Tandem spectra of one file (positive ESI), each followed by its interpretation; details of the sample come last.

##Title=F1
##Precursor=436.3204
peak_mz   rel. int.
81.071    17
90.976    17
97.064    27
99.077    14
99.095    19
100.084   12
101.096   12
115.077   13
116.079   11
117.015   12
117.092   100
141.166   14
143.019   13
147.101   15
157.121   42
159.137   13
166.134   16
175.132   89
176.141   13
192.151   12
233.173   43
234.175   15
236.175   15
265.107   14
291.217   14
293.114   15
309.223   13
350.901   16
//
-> Fragments with one fitting formula: 115.077 C6H11O2+, 81.071 C6H9+. Retention 7.5 min.

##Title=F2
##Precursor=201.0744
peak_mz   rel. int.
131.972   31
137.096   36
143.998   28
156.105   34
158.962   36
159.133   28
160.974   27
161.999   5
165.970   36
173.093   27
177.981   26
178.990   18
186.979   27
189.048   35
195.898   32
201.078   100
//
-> Best ion formula, uncertain: C9H13O5+. This ion alone may not settle the call. Much of the strong signal is not assigned to this ion. Retention 2.7 min.

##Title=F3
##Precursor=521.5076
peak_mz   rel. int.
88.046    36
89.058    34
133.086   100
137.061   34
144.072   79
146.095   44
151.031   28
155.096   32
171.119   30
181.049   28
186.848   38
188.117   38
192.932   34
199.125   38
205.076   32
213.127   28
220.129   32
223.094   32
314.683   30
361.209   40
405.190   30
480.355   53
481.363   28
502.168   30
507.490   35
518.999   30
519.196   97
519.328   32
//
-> Fragments with one fitting formula: 89.058 C4H9O2+. Possible markers: 89.058 (polyethylene glycol unit). Retention 4.1 min.

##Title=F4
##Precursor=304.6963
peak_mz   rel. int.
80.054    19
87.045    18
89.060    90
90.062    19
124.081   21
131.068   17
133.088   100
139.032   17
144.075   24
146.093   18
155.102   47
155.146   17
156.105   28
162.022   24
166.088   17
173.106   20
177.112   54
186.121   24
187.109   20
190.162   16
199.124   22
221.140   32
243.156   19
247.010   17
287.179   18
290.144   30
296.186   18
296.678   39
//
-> Fragments with one fitting formula: 89.060 C4H9O2+, 87.045 C4H7O2+. Possible markers: 89.060 (polyethylene glycol unit). Retention 3.0 min.

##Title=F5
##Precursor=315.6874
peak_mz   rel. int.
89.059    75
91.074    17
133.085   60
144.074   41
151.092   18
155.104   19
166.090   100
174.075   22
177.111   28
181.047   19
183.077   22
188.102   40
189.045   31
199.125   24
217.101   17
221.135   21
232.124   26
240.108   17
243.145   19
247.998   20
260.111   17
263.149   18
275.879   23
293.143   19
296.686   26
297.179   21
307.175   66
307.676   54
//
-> Fragments with one fitting formula: 91.074 C4H11O2+, 89.059 C4H9O2+. Possible markers: 89.059 (polyethylene glycol unit). Retention 3.0 min.

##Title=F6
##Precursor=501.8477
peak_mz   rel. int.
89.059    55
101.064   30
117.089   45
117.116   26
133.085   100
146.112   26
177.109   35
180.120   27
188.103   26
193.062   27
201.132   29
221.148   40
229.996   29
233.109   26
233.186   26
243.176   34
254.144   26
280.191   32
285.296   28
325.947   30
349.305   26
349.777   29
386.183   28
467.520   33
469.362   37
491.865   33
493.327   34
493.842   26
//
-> Fragments with one fitting formula: 89.059 C4H9O2+. Possible markers: 89.059 (polyethylene glycol unit). Retention 7.3 min.

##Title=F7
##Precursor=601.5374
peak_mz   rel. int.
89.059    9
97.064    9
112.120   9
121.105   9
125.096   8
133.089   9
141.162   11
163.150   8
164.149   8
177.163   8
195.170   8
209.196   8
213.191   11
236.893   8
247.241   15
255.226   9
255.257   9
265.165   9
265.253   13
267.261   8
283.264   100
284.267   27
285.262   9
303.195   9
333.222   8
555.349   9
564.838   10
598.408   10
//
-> Best ion formula, uncertain: C36H73O6+. A better scan would help confirm this. Retention 6.6 min.
Fragment ions: m/z 97.064 C6H9O+; m/z 125.096 C8H13O+; m/z 177.163 C13H21+; m/z 247.241 C18H31+; m/z 265.165 C12H25O6+; m/z 265.253 C18H33O+; m/z 283.264 C18H35O2+

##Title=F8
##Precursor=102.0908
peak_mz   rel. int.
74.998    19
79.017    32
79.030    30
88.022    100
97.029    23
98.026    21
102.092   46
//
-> Best ion formula, uncertain: C5H12NO+. A better scan would help confirm this. Much of the strong signal is not assigned to this ion. Retention 1.8 min.

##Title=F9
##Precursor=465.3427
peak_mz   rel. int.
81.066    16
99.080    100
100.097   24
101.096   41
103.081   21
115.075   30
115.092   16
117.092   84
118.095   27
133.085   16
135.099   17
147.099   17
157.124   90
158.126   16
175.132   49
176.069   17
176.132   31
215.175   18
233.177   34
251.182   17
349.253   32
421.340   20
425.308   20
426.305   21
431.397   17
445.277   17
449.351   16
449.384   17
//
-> Tentatively PPG (8), CC(O)COC(C)COC(C)COC(C)COC(C)COC(C)COC(C)COC(C)CO (C24H50O9, [M+H-H2O]+). Retention 7.7 min.
Possible structures for C24H50O9 [M+H-H2O]+ (probability): PPG (8), CC(O)COC(C)COC(C)COC(C)COC(C)COC(C)COC(C)COC(C)CO: 53%; something else: 47%
Fragment ions: m/z 99.080 C6H11O+; m/z 101.096 C6H13O+; m/z 115.075 C6H11O2+; m/z 117.092 C6H13O2+; m/z 133.085 C6H13O3+; m/z 157.124 C9H17O2+; m/z 175.132 C9H19O3+; m/z 233.177 C12H25O4+; m/z 425.308 C21H45O8+

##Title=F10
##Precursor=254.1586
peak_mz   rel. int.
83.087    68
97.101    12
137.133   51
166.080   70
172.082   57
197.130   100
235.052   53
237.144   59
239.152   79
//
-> Fragments with one fitting formula: 137.133 C10H17+, 97.101 C7H13+, 83.087 C6H11+. Retention 1.3 min.

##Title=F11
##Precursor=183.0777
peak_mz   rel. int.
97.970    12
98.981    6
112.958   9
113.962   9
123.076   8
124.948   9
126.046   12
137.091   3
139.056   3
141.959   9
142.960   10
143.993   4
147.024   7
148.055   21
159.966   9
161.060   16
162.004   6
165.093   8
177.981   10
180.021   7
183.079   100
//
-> Best ion formula, uncertain: C6H16O4P+. This spectrum alone may not be enough to confirm it. Retention 2.4 min.

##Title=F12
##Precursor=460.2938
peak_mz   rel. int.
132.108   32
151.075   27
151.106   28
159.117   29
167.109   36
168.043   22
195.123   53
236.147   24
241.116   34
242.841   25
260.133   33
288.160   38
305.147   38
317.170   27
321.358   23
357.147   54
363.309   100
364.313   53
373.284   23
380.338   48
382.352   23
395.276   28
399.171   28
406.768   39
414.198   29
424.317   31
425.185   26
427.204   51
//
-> Precursor loses HCl to 424.317, SO3 to 380.338. Fragments with one fitting formula: 159.117 C12H15+, 151.106 C5H15N2O3+. Retention 5.9 min.

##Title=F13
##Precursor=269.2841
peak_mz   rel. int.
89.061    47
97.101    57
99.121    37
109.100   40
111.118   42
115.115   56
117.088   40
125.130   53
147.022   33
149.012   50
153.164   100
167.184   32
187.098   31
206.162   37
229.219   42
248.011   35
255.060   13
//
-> The ion is C18H37O+. Much of the strong signal is not assigned to this ion. Retention 7.0 min.

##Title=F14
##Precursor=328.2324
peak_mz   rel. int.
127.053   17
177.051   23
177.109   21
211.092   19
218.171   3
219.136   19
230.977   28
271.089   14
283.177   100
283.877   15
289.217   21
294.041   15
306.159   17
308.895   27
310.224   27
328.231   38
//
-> No annotation. Retention 2.2 min.

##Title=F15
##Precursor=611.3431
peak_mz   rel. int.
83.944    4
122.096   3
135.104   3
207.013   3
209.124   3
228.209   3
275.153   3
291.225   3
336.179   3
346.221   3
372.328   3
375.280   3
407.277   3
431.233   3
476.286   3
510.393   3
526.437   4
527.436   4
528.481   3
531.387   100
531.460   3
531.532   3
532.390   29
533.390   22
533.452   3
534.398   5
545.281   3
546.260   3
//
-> Best ion formula, uncertain: C27H56NaO11S+. This ion alone may not settle the call. Retention 6.4 min.
Fragment ions: m/z 531.387 C27H56NaO8+

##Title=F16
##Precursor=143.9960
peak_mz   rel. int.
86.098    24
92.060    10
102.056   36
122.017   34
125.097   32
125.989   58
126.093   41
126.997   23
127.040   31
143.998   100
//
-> No confident match or formula. Retention 1.2 min.

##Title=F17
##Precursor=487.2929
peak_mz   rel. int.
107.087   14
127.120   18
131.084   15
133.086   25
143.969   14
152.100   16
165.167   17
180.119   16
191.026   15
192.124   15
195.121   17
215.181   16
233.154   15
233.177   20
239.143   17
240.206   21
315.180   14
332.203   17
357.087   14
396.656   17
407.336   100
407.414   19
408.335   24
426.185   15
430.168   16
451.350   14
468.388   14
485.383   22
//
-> Best ion formula, uncertain: C22H47O9S+. This ion alone may not settle the call. Retention 5.9 min.

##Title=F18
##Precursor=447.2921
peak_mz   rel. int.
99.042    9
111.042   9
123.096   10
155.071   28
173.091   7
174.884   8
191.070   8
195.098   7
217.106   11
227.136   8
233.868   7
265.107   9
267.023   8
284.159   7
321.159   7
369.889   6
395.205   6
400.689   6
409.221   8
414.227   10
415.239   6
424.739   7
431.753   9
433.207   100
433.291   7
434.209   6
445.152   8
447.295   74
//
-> Best ion formula, uncertain: C21H44NaO8+. This ion alone may not settle the call. Retention 4.2 min.

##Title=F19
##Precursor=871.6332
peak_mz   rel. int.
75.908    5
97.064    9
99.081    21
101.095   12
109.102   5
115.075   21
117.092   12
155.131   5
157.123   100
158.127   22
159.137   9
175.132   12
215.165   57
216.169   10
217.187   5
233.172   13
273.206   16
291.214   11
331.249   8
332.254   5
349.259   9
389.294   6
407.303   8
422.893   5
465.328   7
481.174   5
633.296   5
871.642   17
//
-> Best ion formula, uncertain: C45H91O15+. Retention 7.5 min.
Possible structures for C45H90O15 [M+H]+ (probability): C=CCOCC(C)OCC(C)OCC(C)OCC(C)OCC(C)OCC(C)OCC(C)OCC(C)OCC(C)OCC(C)OCC(C)OCC(C)OCC(C)OCC(C)O (in silico): 6%; C=CCOC(C)COC(C)COC(C)COC(C)COC(C)COC(C)COC(C)COC(C)COC(C)COC(C)COC(C)COC(C)COC(C)COC(C)CO (in silico): 4%; something else: 90%
Fragment ions: m/z 97.064 C6H9O+; m/z 99.081 C6H11O+; m/z 101.095 C6H13O+; m/z 109.102 C8H13+; m/z 115.075 C6H11O2+; m/z 117.092 C6H13O2+; m/z 157.123 C9H17O2+; m/z 159.137 C9H19O2+; m/z 175.132 C9H19O3+; m/z 215.165 C12H23O3+; m/z 273.206 C15H29O4+; m/z 291.214 C15H31O5+; m/z 331.249 C18H35O5+; m/z 349.259 C18H37O6+; m/z 407.303 C21H43O7+; m/z 871.642 C45H91O15+ (precursor)

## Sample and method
Organism or sample type: Homo sapiens
Mass spectrometer: maXis
Time: week 5
Method: C18 positive ESI, maXis Q-TOF
Treatment: common beauty products applied
Material: skin swab, Armpit
Clinical group: healthy
Project: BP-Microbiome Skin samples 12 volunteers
